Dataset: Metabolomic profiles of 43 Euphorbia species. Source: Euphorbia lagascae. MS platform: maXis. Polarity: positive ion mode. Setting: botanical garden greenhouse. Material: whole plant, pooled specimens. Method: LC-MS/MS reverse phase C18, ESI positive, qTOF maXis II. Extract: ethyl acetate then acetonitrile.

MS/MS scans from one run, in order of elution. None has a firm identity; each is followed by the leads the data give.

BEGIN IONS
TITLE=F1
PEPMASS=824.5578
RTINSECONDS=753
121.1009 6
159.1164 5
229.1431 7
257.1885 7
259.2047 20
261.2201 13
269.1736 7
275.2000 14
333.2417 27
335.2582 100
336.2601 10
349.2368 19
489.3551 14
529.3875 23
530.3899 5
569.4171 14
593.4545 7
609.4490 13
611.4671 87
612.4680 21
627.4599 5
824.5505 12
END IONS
Low-mass fragments fit 159.1164 C12H15+. No formula scored well. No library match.

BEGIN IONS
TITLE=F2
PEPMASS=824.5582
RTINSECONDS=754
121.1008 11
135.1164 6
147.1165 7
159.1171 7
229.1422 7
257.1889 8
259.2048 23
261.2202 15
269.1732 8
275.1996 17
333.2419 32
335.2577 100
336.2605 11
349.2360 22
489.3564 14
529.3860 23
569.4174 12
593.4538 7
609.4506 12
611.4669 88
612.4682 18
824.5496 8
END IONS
No formula scored well. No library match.

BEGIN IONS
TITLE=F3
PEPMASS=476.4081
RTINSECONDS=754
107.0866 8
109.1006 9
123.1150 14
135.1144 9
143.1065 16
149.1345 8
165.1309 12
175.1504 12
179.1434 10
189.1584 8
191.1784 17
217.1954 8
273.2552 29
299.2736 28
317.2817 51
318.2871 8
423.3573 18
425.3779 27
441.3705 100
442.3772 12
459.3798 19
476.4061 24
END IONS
Likely formula C30H50O3 ([M+NH4]+, ion C30H54NO3+). Confidence 0.90.
Annotated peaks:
- 109.1006 = C8H13+
- 123.1150 = C9H15+
- 143.1065 = C8H15O2+
- 191.1784 = C14H23+
- 273.2552 = C20H33+
- 317.2817 = C22H37O+
- 423.3573 = C30H47O+
- 441.3705 = C30H49O2+
- 442.3772 = C30H50O2+•
- 459.3798 = C30H51O3+
- 476.4061 = C30H54NO3+ (precursor)

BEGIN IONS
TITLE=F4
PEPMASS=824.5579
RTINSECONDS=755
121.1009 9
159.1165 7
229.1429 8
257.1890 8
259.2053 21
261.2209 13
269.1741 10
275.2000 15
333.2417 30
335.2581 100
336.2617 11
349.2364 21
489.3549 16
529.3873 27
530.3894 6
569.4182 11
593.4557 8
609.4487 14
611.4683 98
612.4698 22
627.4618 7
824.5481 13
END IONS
No formula scored well. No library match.

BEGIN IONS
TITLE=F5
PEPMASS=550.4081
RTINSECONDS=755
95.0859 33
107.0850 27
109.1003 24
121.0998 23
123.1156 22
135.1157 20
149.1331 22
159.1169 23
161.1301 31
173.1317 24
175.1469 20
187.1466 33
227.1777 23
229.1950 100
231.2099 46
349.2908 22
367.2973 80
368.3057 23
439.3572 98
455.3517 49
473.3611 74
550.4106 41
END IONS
Likely formula C32H52O6 ([M+NH4]+, ion C32H56NO6+).

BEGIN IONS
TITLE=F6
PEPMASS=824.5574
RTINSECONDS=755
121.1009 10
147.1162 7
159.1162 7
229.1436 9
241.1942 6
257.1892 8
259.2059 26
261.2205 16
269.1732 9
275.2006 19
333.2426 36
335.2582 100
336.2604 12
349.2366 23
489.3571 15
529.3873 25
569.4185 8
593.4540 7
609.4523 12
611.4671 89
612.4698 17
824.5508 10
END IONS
Low-mass fragments fit 159.1162 C12H15+. No formula scored well. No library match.

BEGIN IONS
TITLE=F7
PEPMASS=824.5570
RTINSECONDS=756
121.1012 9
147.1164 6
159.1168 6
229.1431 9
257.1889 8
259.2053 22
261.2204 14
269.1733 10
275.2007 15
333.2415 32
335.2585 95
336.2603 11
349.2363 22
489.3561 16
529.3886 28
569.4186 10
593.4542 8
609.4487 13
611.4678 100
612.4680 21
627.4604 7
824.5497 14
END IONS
No formula scored well. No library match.

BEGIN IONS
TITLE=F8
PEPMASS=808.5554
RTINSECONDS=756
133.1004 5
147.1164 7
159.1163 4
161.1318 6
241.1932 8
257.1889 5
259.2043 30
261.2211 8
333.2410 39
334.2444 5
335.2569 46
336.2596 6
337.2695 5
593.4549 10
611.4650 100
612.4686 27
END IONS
No formula scored well. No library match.

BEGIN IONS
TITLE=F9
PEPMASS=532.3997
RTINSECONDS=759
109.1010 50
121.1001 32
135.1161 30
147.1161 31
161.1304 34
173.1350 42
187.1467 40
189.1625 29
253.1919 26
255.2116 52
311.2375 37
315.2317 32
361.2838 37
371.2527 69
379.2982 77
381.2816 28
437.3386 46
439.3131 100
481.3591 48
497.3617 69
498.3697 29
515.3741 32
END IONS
Ion formula probably C32H54NO5+. Another ion of the same compound would help confirm this.

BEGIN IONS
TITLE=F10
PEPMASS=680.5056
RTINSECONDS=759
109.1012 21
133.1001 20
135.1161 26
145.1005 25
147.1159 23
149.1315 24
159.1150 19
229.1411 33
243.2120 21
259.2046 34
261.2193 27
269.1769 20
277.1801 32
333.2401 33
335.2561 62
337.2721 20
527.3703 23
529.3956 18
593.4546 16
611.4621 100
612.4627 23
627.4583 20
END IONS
Ion formula probably C39H70NO8+. Confidence 0.56.
Annotated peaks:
- 109.1012 = C8H13+
- 145.1005 = C11H13+
- 159.1150 = C12H15+
- 229.1411 = C12H21O4+
- 259.2046 = C18H27O+
- 261.2193 = C18H29O+
- 277.1801 = C20H23N+•
- 333.2401 = C21H33O3+
- 335.2561 = C21H35O3+
- 337.2721 = C21H37O3+
- 627.4583 = C39H63O6+

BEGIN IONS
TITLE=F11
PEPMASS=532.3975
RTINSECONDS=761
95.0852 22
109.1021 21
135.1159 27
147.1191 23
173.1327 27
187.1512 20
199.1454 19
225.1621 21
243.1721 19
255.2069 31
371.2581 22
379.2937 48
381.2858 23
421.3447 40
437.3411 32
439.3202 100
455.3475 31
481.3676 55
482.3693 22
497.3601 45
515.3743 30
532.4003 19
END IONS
Mass differences fit H2O + NH3 to 497.3601. Low-mass fragments fit 95.0852 C7H11+. No formula scored well. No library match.

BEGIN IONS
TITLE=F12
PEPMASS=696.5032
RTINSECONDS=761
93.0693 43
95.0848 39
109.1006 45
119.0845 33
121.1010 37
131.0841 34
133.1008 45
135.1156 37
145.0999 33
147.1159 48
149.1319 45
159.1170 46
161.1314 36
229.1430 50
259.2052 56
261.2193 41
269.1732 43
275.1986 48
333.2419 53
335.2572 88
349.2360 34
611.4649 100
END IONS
Low-mass fragments fit 145.0999 C11H13+, 131.0841 C10H11+, 119.0845 C9H11+, 109.1006 C8H13+, 95.0848 C7H11+, 93.0693 C7H9+. No formula scored well. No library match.

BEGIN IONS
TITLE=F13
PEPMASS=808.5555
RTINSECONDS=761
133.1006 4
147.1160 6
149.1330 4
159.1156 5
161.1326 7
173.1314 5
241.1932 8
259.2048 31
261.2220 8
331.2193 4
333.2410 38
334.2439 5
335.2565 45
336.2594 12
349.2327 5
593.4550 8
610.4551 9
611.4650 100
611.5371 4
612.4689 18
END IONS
Low-mass fragments fit 159.1156 C12H15+. No formula scored well. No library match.

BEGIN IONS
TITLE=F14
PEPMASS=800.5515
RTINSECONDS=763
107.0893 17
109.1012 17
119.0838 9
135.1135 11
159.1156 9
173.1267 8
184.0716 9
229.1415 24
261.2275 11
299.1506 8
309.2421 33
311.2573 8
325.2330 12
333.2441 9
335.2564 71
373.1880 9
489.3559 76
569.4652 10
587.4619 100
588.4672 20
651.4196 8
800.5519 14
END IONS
Low-mass fragments fit 159.1156 C12H15+, 119.0838 C9H11+, 109.1012 C8H13+. No formula scored well. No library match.

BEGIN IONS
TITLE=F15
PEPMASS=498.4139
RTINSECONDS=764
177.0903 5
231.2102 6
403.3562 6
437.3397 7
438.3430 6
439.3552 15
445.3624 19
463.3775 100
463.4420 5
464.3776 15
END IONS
Likely formula C29H52O5 ([M+NH4]+, ion C29H56NO5+).

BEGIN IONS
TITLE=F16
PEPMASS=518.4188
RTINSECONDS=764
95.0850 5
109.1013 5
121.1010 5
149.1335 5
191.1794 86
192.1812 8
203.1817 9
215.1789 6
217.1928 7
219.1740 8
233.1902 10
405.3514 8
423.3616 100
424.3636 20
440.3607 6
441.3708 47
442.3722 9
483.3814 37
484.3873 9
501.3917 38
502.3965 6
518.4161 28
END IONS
Ion formula C32H56NO4+; adduct and structure open. Another ion of the same compound would help confirm this.

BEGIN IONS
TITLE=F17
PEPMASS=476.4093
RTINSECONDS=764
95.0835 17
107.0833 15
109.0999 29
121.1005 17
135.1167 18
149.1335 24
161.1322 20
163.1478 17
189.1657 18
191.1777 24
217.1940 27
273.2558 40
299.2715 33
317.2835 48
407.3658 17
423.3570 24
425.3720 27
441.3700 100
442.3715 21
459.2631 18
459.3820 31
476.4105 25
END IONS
Likely formula C30H50O3 ([M+NH4]+, ion C30H54NO3+). Confidence 0.89.
Annotated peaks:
- 109.0999 = C8H13+
- 163.1478 = C12H19+
- 191.1777 = C14H23+
- 217.1940 = C16H25+
- 273.2558 = C20H33+
- 299.2715 = C22H35+
- 423.3570 = C30H47O+
- 441.3700 = C30H49O2+
- 459.3820 = C30H51O3+
- 476.4105 = C30H54NO3+ (precursor)

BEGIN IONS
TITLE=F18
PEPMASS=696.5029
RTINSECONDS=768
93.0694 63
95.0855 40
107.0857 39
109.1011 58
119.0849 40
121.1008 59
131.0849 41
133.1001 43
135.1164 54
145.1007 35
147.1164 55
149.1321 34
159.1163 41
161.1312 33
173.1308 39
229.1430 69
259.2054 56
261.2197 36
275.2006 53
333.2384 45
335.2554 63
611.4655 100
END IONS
Low-mass fragments fit 173.1308 C13H17+, 159.1163 C12H15+, 145.1007 C11H13+, 131.0849 C10H11+, 119.0849 C9H11+, 109.1011 C8H13+, 95.0855 C7H11+, 93.0694 C7H9+. No formula scored well. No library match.

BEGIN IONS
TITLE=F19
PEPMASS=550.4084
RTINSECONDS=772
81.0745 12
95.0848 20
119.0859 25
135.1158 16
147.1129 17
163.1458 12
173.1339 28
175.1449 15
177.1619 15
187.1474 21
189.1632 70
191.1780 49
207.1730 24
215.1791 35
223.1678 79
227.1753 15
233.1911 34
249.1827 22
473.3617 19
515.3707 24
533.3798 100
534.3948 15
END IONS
Likely formula C32H52O6 ([M+NH4]+, ion C32H56NO6+). Confidence 0.82.
Annotated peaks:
- 95.0848 = C7H11+
- 177.1619 = C13H21+
- 187.1474 = C14H19+
- 189.1632 = C14H21+
- 191.1780 = C14H23+
- 207.1730 = C14H23O+
- 223.1678 = C14H23O2+
- 249.1827 = C16H25O2+
- 515.3707 = C32H51O5+
- 533.3798 = C32H53O6+

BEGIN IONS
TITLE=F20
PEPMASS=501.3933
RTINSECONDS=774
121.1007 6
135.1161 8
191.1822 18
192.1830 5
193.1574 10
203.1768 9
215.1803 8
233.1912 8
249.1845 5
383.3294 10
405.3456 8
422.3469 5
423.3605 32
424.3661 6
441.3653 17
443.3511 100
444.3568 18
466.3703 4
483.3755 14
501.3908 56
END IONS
Ion formula probably C32H53O4+.

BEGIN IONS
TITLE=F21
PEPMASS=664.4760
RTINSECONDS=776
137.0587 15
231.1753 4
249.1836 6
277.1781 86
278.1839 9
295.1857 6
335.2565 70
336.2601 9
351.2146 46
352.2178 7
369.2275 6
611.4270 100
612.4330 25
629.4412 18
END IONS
Likely formula C38H62O8 ([M+NH4]+, ion C38H66NO8+). Confidence 0.80.
Annotated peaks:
- 137.0587 = C8H9O2+
- 249.1836 = C16H25O2+
- 277.1781 = C17H25O3+
- 335.2565 = C21H35O3+
- 351.2146 = C20H31O5+
- 611.4270 = C38H59O6+

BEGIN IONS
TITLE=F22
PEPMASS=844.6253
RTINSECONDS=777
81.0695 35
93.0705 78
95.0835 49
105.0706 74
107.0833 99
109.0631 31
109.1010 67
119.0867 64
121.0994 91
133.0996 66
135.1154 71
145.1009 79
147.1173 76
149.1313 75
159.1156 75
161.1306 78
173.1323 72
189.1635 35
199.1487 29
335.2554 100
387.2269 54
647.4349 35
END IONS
Low-mass fragments fit 159.1156 C12H15+, 145.1009 C11H13+, 109.1010 C8H13+, 81.0695 C6H9+. No formula scored well. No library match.
